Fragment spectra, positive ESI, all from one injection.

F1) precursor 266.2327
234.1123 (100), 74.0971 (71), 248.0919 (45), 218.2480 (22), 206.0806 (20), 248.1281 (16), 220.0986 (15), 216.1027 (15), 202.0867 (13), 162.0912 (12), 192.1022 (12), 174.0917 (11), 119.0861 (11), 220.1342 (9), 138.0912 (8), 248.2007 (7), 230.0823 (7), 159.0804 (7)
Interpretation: Best ion formula, uncertain: C13H32NO4+. This spectrum alone may not be enough to confirm it. Retention 2.6 min.

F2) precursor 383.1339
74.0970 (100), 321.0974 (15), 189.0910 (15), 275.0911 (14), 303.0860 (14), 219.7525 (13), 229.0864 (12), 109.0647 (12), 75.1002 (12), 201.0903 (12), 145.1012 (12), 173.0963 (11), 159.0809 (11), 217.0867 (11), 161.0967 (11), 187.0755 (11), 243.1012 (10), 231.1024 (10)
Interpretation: C18H23O9+; most likely C18H22O9 as [M+H]+. No structure assigned. Retention 2.6 min.

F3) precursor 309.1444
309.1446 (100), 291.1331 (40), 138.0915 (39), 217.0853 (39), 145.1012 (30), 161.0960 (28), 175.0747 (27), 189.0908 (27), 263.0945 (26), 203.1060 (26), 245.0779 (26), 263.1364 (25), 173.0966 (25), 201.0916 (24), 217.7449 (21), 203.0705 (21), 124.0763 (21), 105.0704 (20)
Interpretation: Best ion formula, uncertain: C15H21N2O5+. This scan alone may not settle the call. Retention 2.7 min.
Fragment ions: 309.1446: C15H21N2O5+ (precursor); 203.0705: C12H11O3+; 201.0916: C13H13O2+; 189.0908: C12H13O2+; 173.0966: C12H13O+; 161.0960: C11H13O+; 145.1012: C11H13+; 138.0915: C8H12NO+; 124.0763: C7H10NO+; 105.0704: C8H9+

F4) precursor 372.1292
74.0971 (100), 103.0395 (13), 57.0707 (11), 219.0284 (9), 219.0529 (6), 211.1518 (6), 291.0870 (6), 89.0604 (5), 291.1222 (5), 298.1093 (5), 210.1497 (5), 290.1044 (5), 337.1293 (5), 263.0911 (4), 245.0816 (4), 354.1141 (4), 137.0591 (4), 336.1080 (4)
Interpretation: Best ion formula, uncertain: C16H22NO9+. Retention 2.7 min.
Fragment ions: 336.1080: C16H18NO7+; 291.0870: C15H15O6+; 245.0816: C14H13O4+; 210.1497: C12H20NO2+; 103.0395: C4H7O3+; 89.0604: C4H9O2+; 57.0707: C4H9+

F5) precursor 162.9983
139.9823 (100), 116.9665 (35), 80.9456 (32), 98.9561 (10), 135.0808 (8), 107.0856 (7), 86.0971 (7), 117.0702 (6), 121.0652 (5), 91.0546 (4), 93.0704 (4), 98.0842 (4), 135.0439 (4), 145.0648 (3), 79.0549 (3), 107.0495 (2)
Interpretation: Reads as inorganic or metal-containing ion. This scan alone may not settle the call. Retention 2.7 min.

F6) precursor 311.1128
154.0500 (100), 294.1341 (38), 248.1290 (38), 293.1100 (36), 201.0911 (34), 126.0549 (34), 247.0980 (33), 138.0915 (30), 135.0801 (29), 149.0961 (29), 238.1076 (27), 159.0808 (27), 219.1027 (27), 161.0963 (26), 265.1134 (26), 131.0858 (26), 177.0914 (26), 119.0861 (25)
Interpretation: C15H19O7+; most likely C15H18O7 as [M+H]+. No structure assigned. Retention 2.7 min.
Fragment ions: 247.0980: C14H15O4+; 219.1027: C13H15O3+; 201.0911: C13H13O2+; 177.0914: C11H13O2+; 161.0963: C11H13O+; 159.0808: C11H11O+; 149.0961: C10H13O+; 135.0801: C9H11O+; 131.0858: C10H11+; 119.0861: C9H11+

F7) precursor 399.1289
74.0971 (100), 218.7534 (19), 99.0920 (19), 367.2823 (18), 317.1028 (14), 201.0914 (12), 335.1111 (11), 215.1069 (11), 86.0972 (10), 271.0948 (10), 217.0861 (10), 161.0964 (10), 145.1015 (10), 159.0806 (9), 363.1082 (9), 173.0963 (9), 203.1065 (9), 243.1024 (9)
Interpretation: Small ions: 173.0963 C12H13O+, 161.0964 C11H13O+, 159.0806 C11H11O+, 145.1015 C11H13+, 99.0920 C5H11N2+, 86.0972 C5H12N+, 74.0971 C4H12N+. Retention 2.7 min.

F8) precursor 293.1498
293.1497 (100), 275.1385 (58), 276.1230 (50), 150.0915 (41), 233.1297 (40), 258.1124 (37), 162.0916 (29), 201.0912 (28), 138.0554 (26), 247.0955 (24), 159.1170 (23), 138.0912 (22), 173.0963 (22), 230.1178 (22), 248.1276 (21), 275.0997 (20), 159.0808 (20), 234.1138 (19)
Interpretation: The ion is C15H21N2O4+. Retention 2.7 min.
Fragment ions: 293.1497: C15H21N2O4+ (precursor); 276.1230: C15H18NO4+; 258.1124: C15H16NO3+; 234.1138: C13H16NO3+; 233.1297: C13H17N2O2+; 230.1178: C14H16NO2+; 201.0912: C13H13O2+; 173.0963: C12H13O+; 162.0916: C10H12NO+; 159.1170: C12H15+; 159.0808: C11H11O+; 150.0915: C9H12NO+; 138.0912: C8H12NO+; 138.0554: C7H8NO2+
Chance of each structure for C15H20N2O4 [M+H]+: Bripiodionen, CC(C)C1OC(=C2C(=O)C(CC(N)=O)N=C2O)C=CC1C 0.11; Epiderstatin, CC1CC(C)C(O)=NC1=CC(=O)CC1CC(=O)N=C(O)C1 0.11; not listed 0.78

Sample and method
Source given for the study: environmental samples
MS platform: Q Exactive HF
Study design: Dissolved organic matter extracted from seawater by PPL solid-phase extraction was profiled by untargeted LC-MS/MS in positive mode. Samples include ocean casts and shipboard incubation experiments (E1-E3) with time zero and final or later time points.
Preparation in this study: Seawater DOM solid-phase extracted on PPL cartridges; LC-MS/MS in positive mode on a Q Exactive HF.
This injection: material: seawater dissolved organic matter; extract: PPL solid-phase extraction; setting: incubation experiment E2; method: LC-MS/MS positive mode, Q Exactive HF
Dataset: LC-MS/MS based non-targeted metabolomics from PPL solid-phase-extracted DOM from EXPORTS
